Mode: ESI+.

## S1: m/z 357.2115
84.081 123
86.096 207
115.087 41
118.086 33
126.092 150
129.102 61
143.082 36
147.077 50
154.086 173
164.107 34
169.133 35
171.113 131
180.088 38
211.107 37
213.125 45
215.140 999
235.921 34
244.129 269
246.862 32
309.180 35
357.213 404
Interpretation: Low-mass fragments fit 154.086 C8H12NO2+, 147.077 C5H11N2O3+, 129.102 C6H13N2O+, 126.092 C7H12NO+, 86.096 C5H12N+, 84.081 C5H10N+. Commonly read as 86.096 (leucine or isoleucine immonium), though other structures fit. tR 44 s.

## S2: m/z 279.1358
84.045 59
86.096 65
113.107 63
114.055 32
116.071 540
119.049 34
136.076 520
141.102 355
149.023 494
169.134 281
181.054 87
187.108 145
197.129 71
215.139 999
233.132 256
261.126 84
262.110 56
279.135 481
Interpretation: Likely formula C14H18N2O4 ([M+H]+, ion C14H19N2O4+). tR 45 s.
Peak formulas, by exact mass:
- m/z 279.135 C14H19N2O4+ precursor
- m/z 197.129 C10H17N2O2+ (loss of C4H2O2)
- m/z 187.108 C8H15N2O3+ (loss of C6H4O)
- m/z 149.023 C8H5O3+
- m/z 141.102 C7H13N2O+
- m/z 136.076 C8H10NO+
- m/z 116.071 C5H10NO2+
- m/z 113.107 C6H13N2+
- m/z 86.096 C5H12N+
- m/z 84.045 C4H6NO+

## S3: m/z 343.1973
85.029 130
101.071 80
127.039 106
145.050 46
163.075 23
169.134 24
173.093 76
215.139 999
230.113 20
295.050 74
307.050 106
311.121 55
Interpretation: Best ion formula, uncertain: C15H27N4O5+. tR 46 s.
Peak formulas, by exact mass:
- m/z 215.139 C10H19N2O3+
- m/z 173.093 C7H13N2O3+
- m/z 145.050 C6H9O4+
- m/z 127.039 C6H7O3+
- m/z 101.071 C4H9N2O+
- m/z 85.029 C4H5O2+
Ranked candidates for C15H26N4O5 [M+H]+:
- Gln-Pro-Val, CC(C)C(NC(=O)C1CCCN1C(=O)C(N)CCC(N)=O)C(=O)O (0.19)
- CC(N)C(=O)NCC(=O)N1CCCC1C(=O)NC(C(=O)O)C(C)C (in silico) (0.03)
- CNC(CC(N)=O)C(=O)N1CCCC1C(=O)NC(C(=O)O)C(C)C (in silico) (0.03)
- not listed (0.75)

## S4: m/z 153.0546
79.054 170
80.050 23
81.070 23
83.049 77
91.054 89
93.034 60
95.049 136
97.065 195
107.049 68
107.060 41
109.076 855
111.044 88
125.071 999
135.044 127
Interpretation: Likely formula C8H8O3 ([M+H]+, ion C8H9O3+). Much of the strong signal is not assigned to this ion. tR 46 s.

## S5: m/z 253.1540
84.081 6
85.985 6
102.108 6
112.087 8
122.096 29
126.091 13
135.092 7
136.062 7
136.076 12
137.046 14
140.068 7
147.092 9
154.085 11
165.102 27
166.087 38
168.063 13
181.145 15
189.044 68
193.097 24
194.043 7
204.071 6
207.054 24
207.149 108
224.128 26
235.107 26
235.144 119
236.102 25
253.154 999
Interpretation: Best ion formula, uncertain: C13H21N2O3+. This scan alone may not settle the call. tR 46 s.
Peak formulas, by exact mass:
- m/z 253.154 C13H21N2O3+ precursor
- m/z 235.144 C13H19N2O2+ (loss of H2O)
- m/z 224.128 C12H18NO3+ (loss of CH3N)
- m/z 207.149 C12H19N2O+ (loss of CH2O2)
- m/z 193.097 C10H13N2O2+ (loss of C3H8O)
- m/z 166.087 C9H12NO2+ (loss of C4H9NO)
- m/z 165.102 C9H13N2O+ (loss of C4H8O2)
- m/z 147.092 C9H11N2+
- m/z 136.076 C8H10NO+
- m/z 135.092 C8H11N2+
- m/z 126.091 C7H12NO+
- m/z 122.096 C8H12N+
- m/z 84.081 C5H10N+
Ranked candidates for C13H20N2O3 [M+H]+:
- NCCCCNC(Cc1ccc(O)cc1)C(=O)O (0.26)
- not listed (0.74)

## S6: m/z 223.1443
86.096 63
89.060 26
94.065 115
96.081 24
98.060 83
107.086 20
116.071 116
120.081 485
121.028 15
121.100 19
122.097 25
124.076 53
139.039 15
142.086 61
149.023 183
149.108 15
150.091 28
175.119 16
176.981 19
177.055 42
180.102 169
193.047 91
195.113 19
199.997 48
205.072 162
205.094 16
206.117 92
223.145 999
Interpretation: Best ion formula, uncertain: C12H19N2O2+. tR 47 s.
Peak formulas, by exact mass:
- m/z 223.145 C12H19N2O2+ precursor
- m/z 206.117 C12H16NO2+ (loss of NH3)
- m/z 180.102 C10H14NO2+ (loss of C2H5N)
- m/z 150.091 C9H12NO+ (loss of C3H7NO)
- m/z 142.086 C7H12NO2+ (loss of C5H7N)
- m/z 124.076 C7H10NO+ (loss of C5H9NO)
- m/z 122.097 C8H12N+
- m/z 120.081 C8H10N+
- m/z 116.071 C5H10NO2+
- m/z 107.086 C8H11+
- m/z 98.060 C5H8NO+
- m/z 96.081 C6H10N+
- m/z 94.065 C6H8N+
- m/z 86.096 C5H12N+

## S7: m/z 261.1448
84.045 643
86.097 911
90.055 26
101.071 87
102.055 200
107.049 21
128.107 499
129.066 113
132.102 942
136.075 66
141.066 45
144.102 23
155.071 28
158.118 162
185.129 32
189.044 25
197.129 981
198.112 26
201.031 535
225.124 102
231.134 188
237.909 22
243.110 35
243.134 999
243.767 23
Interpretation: [M+H]+ of C11H20N2O5; a weak lead is Glu-Leu, CC(C)CC(NC(=O)C(N)CCC(=O)O)C(=O)O or something close to it. tR 47 s.
Peak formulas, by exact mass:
- m/z 243.134 C11H19N2O4+ (loss of H2O)
- m/z 231.134 C10H19N2O4+ (loss of CH2O)
- m/z 225.124 C11H17N2O3+ (loss of 2 H2O)
- m/z 197.129 C10H17N2O2+ (loss of CH2O2 + H2O)
- m/z 158.118 C8H16NO2+
- m/z 141.066 C6H9N2O2+
- m/z 136.075 C8H10NO+
- m/z 132.102 C6H14NO2+
- m/z 129.066 C5H9N2O2+
- m/z 128.107 C7H14NO+
- m/z 102.055 C4H8NO2+
- m/z 101.071 C4H9N2O+
- m/z 86.097 C5H12N+
- m/z 84.045 C4H6NO+
Ranked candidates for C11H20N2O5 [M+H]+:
- Glu-Leu, CC(C)CC(NC(=O)C(N)CCC(=O)O)C(=O)O (0.53)
- glutamylisoleucine, CCC(C)C(NC(=O)C(N)CCC(=O)O)C(=O)O (0.06)
- not listed (0.41)

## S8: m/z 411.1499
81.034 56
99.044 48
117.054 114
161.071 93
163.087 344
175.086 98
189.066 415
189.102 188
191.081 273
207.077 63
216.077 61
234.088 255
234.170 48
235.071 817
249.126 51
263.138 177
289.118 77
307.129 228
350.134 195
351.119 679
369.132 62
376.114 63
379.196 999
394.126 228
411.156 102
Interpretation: Low-mass fragments fit 117.054 C5H9O3+, 81.034 C5H5O+. tR 48 s.

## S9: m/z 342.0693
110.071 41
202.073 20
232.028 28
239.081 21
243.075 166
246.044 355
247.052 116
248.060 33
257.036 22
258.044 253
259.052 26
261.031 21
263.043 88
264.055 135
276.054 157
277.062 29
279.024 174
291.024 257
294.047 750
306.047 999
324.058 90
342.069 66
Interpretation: Precursor loses 2 H2O to 306.047. Formula candidates: C17H10F2N3O3+ 0.66. If C17H10F2N3O3+: fragment formulas: 324.058 C17H8F2N3O2+, 247.052 C12H8FN2O3+. tR 49 s.

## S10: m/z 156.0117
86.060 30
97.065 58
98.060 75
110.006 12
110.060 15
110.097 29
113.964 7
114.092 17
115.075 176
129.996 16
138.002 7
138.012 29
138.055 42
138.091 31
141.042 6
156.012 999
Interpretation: Unknown. tR 50 s.

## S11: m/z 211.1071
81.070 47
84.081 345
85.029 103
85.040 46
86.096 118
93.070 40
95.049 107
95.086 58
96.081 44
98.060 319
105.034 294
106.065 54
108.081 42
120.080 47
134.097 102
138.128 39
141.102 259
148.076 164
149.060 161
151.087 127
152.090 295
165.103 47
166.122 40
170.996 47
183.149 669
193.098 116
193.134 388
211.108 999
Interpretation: Best ion formula, uncertain: C10H15N2O3+. This scan alone may not settle the call. tR 54 s.
Peak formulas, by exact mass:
- m/z 211.108 C10H15N2O3+ precursor
- m/z 193.098 C10H13N2O2+ (loss of H2O)
- m/z 165.103 C9H13N2O+ (loss of CH2O2)
- m/z 151.087 C8H11N2O+ (loss of C2H4O2)
- m/z 149.060 C9H9O2+ (loss of CH6N2O)
- m/z 148.076 C9H10NO+ (loss of CH5NO2)
- m/z 141.102 C7H13N2O+ (loss of C3H2O2)
- m/z 134.097 C9H12N+ (loss of CH3NO3)
- m/z 120.080 C8H10N+ (loss of C2H5NO3)
- m/z 108.081 C7H10N+
- m/z 106.065 C7H8N+
- m/z 105.034 C7H5O+
- m/z 98.060 C5H8NO+
- m/z 96.081 C6H10N+
- m/z 95.086 C7H11+
- m/z 95.049 C6H7O+
- m/z 93.070 C7H9+
- m/z 86.096 C5H12N+
- m/z 85.040 C3H5N2O+
- m/z 85.029 C4H5O2+
- m/z 84.081 C5H10N+
- m/z 81.070 C6H9+
Ranked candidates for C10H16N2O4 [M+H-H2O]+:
- CC(C)CC1NC(=O)C(CC(=O)O)NC1=O (0.24)
- not listed (0.76)

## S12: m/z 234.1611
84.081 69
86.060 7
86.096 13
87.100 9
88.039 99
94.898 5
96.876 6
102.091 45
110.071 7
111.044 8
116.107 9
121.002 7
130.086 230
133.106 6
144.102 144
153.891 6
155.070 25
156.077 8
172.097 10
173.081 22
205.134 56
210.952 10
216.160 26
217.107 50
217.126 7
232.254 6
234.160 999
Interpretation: Low-mass fragments fit 102.091 C5H12NO+, 86.096 C5H12N+, 84.081 C5H10N+. Commonly read as 84.081 (lysine or pipecolate immonium), though other structures fit. tR 56 s.

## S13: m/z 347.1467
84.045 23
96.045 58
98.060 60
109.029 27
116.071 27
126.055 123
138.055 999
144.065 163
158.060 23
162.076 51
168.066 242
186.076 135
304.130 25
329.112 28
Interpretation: [M+H-H2O]+ of C14H24N2O9; best candidate, uncertain: (NAM)-A, CC(=O)NC1C(O)OC(CO)C(O)C1OC(C)C(=O)NC(C)C(=O)O. tR 72 s.
Peak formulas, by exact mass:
- m/z 186.076 C8H12NO4+
- m/z 168.066 C8H10NO3+
- m/z 162.076 C6H12NO4+
- m/z 144.065 C6H10NO3+
- m/z 138.055 C7H8NO2+
- m/z 126.055 C6H8NO2+
- m/z 98.060 C5H8NO+
- m/z 96.045 C5H6NO+
Ranked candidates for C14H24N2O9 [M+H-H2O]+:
- (NAM)-A, CC(=O)NC1C(O)OC(CO)C(O)C1OC(C)C(=O)NC(C)C(=O)O (0.51)
- not listed (0.49)

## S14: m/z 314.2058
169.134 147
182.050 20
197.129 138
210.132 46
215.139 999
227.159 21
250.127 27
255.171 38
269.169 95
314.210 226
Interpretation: [M+H]+ of C15H27N3O4; a weak lead is Val-Pro-Val, CC(C)C(N)C(=O)N1CCCC1C(=O)NC(C(=O)O)C(C)C or something close to it. tR 73 s.
Peak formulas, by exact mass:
- m/z 314.210 C15H28N3O4+ precursor
- m/z 215.139 C10H19N2O3+ (loss of C5H9NO)
- m/z 197.129 C10H17N2O2+
- m/z 169.134 C9H17N2O+
Ranked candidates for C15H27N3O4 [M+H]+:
- Val-Pro-Val, CC(C)C(N)C(=O)N1CCCC1C(=O)NC(C(=O)O)C(C)C (0.70)
- not listed (0.30)

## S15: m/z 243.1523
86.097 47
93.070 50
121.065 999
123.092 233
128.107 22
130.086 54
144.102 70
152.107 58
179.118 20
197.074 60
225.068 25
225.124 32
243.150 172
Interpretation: Formula candidates: C12H23N2OS+ 0.67. Top candidate: [M+H]+ of C12H22N2OS. If C12H23N2OS+: fragments: 152.107 C9H14NO+, 123.092 C7H11N2+, 121.065 C8H9O+, 93.070 C7H9+, 86.097 C5H12N+. tR 75 s.

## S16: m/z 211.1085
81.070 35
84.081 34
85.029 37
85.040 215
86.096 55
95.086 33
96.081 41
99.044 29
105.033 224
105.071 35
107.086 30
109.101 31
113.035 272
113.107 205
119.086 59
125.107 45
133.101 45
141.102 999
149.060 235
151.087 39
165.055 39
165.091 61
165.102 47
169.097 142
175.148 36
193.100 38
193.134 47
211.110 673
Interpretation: Precursor loses C2H2O to 169.097. Formula candidates: C10H15N2O3+ 0.87. Top candidate: [M+H]+ of C10H14N2O3. If C10H15N2O3+: assigned ions: 169.097 C8H13N2O2+, 165.102 C9H13N2O+, 149.060 C9H9O2+, 141.102 C7H13N2O+, 125.107 C7H13N2+, 119.086 C9H11+, 113.107 C6H13N2+, 113.035 C4H5N2O2+, 105.033 C7H5O+, 96.081 C6H10N+, 86.096 C5H12N+, 85.040 C3H5N2O+. tR 75 s.

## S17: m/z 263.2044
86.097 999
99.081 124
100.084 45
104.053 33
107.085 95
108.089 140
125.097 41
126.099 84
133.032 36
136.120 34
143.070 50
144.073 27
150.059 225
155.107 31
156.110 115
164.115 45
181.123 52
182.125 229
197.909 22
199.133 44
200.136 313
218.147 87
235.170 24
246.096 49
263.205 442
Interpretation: Unknown. tR 82 s.

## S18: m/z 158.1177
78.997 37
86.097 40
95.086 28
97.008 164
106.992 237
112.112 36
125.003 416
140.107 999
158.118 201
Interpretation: Likely formula C8H15NO2 ([M+H]+, ion C8H16NO2+). tR 86 s.
Peak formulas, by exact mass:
- m/z 158.118 C8H16NO2+ precursor
- m/z 140.107 C8H14NO+ (loss of H2O)
- m/z 86.097 C5H12N+ (loss of C3H4O2)
Ranked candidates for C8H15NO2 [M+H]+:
- 1-[(2S)-2-hydroxypropyl]piperidin-2-one, CC(O)CN1CCCCC1=O (0.25)
- not listed (0.75)

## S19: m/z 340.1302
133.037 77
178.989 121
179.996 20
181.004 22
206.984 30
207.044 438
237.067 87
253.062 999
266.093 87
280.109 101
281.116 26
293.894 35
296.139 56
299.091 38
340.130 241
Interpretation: Precursor loses C2H4O2 to 280.109. Formula candidates: C18H18N3O4+ 0.20. tR 92 s.

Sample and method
Source: Amycolatopsis
MS platform: Q-Exactive
Study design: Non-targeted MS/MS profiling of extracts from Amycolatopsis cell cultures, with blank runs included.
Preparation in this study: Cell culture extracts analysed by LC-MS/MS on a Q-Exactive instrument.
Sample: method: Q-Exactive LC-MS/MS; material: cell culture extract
Dataset: Amycolatopsis Extracts
